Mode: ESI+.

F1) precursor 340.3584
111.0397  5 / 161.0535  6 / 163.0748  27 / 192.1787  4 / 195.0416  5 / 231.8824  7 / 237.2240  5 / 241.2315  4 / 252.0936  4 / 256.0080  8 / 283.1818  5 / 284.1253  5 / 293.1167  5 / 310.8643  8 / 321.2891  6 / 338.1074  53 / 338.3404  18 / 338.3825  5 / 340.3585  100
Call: Ion formula probably C22H46NO+. This scan alone may not settle the call. tR 6.4 min.

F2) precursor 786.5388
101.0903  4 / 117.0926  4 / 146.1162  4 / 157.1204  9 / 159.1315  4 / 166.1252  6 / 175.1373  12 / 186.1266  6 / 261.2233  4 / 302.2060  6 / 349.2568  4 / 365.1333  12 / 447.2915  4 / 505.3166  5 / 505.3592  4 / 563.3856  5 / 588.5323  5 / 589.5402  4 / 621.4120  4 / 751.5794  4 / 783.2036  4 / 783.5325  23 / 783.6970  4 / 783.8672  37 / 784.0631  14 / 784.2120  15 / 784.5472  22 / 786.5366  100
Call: Ion formula probably C46H77NO7P+. This ion alone may not settle the call. tR 6.2 min.

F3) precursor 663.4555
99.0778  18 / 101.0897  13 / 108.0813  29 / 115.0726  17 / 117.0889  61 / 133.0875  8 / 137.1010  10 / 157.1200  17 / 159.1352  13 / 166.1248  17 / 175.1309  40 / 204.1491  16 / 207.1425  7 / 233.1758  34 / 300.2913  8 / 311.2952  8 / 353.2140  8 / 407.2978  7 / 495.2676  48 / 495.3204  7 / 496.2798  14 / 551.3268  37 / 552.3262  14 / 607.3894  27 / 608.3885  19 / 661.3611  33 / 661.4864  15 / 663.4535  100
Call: Ion formula C42H64O4P+; adduct and structure open. This scan alone may not settle the call. tR 6.4 min.

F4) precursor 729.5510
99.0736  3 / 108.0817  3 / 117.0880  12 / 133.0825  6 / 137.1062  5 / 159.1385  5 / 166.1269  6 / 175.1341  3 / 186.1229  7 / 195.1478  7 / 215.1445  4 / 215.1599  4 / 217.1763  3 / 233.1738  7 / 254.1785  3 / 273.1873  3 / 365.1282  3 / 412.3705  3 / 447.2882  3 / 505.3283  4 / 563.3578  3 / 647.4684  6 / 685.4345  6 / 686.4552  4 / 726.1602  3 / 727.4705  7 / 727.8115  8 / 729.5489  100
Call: By mass alone: 159.1385 C9H19O2+, 108.0817 C7H10N+. Formula: undetermined. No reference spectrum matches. tR 6.3 min.

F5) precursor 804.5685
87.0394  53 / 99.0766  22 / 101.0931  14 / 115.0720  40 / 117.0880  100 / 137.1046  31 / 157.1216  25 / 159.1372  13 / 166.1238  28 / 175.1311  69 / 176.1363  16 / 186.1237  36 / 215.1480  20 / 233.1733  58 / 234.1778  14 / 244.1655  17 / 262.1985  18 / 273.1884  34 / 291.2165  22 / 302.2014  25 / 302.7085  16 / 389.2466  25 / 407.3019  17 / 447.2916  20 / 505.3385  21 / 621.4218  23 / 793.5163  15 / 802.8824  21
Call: Ion formula probably C45H79N3O7P+. This ion alone may not settle the call. tR 6.4 min.
Peaks:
m/z 621.4218 C36H62O6P+ (loss of C9H17N3O)
m/z 262.1985 C13H28NO4+
m/z 244.1655 C11H22N3O3+
m/z 233.1733 C12H25O4+
m/z 186.1237 C8H16N3O2+
m/z 175.1311 C9H19O3+
m/z 159.1372 C9H19O2+
m/z 157.1216 C9H17O2+

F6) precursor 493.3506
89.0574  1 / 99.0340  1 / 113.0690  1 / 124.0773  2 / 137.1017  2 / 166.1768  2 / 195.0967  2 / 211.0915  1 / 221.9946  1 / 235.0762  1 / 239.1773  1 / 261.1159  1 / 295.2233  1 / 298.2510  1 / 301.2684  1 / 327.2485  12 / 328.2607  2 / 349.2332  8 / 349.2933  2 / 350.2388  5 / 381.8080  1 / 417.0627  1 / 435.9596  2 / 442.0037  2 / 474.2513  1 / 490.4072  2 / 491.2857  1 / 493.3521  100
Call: Ion formula probably C27H50NaO6+. tR 6.3 min.
Peaks:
m/z 493.3521 precursor
m/z 349.2933 C19H41O5+ (loss of C8H9NaO)
m/z 349.2332 C19H34NaO4+ (loss of C8H16O2)
m/z 211.0915 C9H16NaO4+
m/z 195.0967 C9H16NaO3+

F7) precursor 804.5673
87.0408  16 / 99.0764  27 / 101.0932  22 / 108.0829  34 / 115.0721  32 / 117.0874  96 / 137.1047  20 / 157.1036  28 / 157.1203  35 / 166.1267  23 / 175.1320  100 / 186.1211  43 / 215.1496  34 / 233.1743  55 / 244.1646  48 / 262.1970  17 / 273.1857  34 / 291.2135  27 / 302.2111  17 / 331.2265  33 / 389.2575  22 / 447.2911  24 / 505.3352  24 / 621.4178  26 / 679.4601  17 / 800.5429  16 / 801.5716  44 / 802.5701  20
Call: Ion formula probably C45H79N3O7P+. This ion alone may not settle the call. tR 6.4 min.
Peaks:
m/z 679.4601 C39H68O7P+ (loss of C6H11N3)
m/z 505.3352 C25H50N2O6P+
m/z 302.2111 C19H28NO2+
m/z 273.1857 C18H25O2+
m/z 244.1646 C11H22N3O3+
m/z 186.1211 C8H16N3O2+
m/z 175.1320 C9H19O3+

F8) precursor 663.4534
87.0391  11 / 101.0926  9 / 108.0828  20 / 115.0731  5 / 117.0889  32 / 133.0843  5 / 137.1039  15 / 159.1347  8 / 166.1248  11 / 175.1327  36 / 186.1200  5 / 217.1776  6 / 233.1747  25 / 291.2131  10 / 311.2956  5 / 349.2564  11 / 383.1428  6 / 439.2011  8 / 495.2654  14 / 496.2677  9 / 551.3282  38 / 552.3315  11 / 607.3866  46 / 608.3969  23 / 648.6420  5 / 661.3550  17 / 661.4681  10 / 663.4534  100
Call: [M+H]+ of C42H63O4P; a weak lead is Tris(2,4-di-tert-butylphenyl)phosphate, CC(C)(C)c1ccc(OP(=O)(Oc2ccc(C(C)(C)C)cc2C(C)(C)C)Oc2ccc(C(C)(C)C)cc2C(C)(C)C)c(C(C)(C)C)c1 or something close to it. tR 6.4 min.

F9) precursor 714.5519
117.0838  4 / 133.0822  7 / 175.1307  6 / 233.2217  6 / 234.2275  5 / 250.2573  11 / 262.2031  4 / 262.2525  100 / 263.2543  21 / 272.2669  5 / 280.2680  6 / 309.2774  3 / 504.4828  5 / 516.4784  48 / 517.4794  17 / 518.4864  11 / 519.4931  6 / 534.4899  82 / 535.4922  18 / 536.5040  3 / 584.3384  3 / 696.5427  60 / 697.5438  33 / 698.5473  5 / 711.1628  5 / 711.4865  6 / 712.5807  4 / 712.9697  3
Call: Tentatively the lipid HexCer 34:2;O3 (C40H75NO9, [M+H]+). tR 6.1 min.
Peaks:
m/z 696.5427 C40H74NO8+ (loss of H2O)
m/z 534.4899 C34H64NO3+ (loss of C6H12O6)
m/z 519.4931 C38H63+ (loss of C2H13NO9)
m/z 518.4864 C34H64NO2+ (loss of C6H12O7)
m/z 516.4784 C34H62NO2+ (loss of C6H14O7)
m/z 262.2525 C18H32N+
m/z 175.1307 C9H19O3+

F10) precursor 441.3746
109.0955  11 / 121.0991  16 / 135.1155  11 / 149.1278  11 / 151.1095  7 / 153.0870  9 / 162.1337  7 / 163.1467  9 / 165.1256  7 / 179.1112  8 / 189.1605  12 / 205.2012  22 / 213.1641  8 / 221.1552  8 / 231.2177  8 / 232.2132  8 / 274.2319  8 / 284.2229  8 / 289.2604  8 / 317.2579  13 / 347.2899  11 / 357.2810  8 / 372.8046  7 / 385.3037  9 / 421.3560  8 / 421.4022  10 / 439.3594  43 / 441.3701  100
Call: Ion formula probably C30H49O2+. tR 6.1 min.

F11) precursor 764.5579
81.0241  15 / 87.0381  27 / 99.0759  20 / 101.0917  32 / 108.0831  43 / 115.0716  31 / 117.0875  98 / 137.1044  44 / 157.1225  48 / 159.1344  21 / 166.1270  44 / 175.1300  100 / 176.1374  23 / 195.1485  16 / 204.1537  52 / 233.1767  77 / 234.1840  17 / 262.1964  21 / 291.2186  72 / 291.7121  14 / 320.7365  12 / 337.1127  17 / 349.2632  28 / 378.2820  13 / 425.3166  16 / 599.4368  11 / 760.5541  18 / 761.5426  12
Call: Ion formula C42H79NNaO9+; adduct and structure open. This ion alone may not settle the call. Some main peaks are unassigned, so the spectrum may be mixed. tR 6.2 min.

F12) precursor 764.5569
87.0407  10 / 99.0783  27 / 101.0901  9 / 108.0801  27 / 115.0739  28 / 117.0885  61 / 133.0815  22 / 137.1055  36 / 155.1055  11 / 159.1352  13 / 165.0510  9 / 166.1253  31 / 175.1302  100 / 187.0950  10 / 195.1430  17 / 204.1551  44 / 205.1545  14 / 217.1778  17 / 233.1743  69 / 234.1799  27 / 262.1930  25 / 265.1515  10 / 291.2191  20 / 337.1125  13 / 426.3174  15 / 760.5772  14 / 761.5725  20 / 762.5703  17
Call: Tentatively the lipid HexCer 36:2;O3 (C42H79NO9, [M+Na]+). This ion alone may not settle the call. tR 6.2 min.
Peaks:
m/z 233.1743 C12H25O4+
m/z 217.1778 C12H25O3+
m/z 205.1545 C12H22NaO+
m/z 175.1302 C9H19O3+
m/z 165.0510 C7H10NaO3+
m/z 155.1055 C9H15O2+
m/z 115.0739 C6H11O2+
m/z 108.0801 C7H10N+
m/z 99.0783 C6H11O+

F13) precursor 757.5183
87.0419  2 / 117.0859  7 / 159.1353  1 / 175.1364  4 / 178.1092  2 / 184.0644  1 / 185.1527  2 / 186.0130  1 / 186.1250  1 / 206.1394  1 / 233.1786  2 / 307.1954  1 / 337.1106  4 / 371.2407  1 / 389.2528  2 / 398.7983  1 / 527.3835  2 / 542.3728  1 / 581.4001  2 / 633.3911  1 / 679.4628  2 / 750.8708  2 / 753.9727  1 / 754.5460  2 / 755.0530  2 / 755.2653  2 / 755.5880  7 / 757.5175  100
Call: Mass differences fit C6H6 to 679.4628. By mass alone: 87.0419 C4H7O2+. Formula: undetermined. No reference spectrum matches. tR 6.1 min.

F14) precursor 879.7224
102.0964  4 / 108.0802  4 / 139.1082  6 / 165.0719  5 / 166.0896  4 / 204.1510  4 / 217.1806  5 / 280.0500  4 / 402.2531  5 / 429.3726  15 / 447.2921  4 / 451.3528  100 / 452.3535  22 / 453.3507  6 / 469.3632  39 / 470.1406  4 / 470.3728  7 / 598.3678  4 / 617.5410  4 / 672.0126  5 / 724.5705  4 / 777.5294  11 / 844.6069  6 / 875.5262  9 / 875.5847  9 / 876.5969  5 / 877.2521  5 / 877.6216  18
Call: Ion formula probably C58H96NaO4+. This scan alone may not settle the call. tR 6.1 min.
Peaks:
m/z 217.1806 C12H25O3+
m/z 139.1082 C7H16NaO+

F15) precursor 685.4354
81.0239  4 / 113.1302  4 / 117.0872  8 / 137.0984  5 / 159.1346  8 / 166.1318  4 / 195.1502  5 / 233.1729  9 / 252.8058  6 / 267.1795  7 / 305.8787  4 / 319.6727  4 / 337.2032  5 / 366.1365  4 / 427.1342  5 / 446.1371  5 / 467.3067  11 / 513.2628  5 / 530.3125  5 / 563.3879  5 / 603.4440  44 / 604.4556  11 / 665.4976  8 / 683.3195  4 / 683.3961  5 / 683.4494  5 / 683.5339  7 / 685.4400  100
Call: Ion formula C42H63NaO4P+; adduct and structure open. This ion alone may not settle the call. tR 6.4 min.

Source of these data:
Sample origin: Homo sapiens
Instrument: maXis
This injection: clinical group: healthy; material: skin
Study: DrugMetabolism
